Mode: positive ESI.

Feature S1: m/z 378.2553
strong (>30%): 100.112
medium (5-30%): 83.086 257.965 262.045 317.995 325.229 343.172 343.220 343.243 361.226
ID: Low-mass fragments fit 100.112 C6H14N+, 83.086 C6H11+. Candidate ion formulas, none certain: C24H32N3O+ (score 0.47, explains 42%); C22H37NO2P+ (score 0.10, explains 56%). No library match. tR 12.5 min.

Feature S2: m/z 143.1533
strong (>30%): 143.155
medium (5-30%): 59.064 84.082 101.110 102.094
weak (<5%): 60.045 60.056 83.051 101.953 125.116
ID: Formula: undetermined. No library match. tR 12.2 min.

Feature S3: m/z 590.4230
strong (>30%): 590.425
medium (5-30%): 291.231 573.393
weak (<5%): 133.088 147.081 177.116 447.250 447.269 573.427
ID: The ion is C31H60NO9+. tR 11.3 min.

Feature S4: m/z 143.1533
strong (>30%): 143.154 [precursor]
medium (5-30%): 59.061 [C2H7N2+ loss of C6H12] 84.082 101.109 [C5H13N2+ loss of C3H6] 102.091
weak (<5%): 60.043 101.037 101.095 102.101 125.116
ID: Ion C8H19N2+, likely [M+H]+ of C8H18N2; structure open. Likely class: Organonitrogen compounds. tR 11.2 min.
Ranked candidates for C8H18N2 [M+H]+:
6% N,N'-di(propan-2-yl)ethene-1,2-diamine, CC(C)NC=CNC(C)C
6% N,N'-di(propan-2-yl)ethanimidamide, CC(=NC(C)C)NC(C)C
88% none of these

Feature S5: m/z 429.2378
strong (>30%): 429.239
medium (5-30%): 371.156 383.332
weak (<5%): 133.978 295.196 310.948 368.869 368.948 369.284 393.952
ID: Formula: undetermined. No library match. tR 11.2 min.

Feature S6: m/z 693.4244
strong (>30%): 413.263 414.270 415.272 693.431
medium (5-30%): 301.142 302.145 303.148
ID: Tentative composition C40H60NaO8+. What was isolated is the M+2 isotope of that ion. tR 12.3 min.

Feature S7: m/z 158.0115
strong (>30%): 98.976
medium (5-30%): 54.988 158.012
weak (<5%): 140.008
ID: Likely inorganic or metal-containing ion. tR 12.2 min.

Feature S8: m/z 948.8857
strong (>30%): 948.894 [precursor]
medium (5-30%): 579.534 [C37H71O4+] 580.534 [C36H70NO4+]
weak (<5%): 100.113 253.253 [C17H33O+] 677.524 696.521 888.707 888.748
ID: Tentative composition C60H118NO6+. tR 10.9 min.

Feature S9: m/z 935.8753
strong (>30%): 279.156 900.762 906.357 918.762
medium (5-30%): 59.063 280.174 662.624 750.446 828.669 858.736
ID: The ion is C58H115N2O6+. This ion alone may not settle the call. tR 11.2 min.

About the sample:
Sample metadata: run type: standard; method: positive mode QTOF; material: lipid standards
Project: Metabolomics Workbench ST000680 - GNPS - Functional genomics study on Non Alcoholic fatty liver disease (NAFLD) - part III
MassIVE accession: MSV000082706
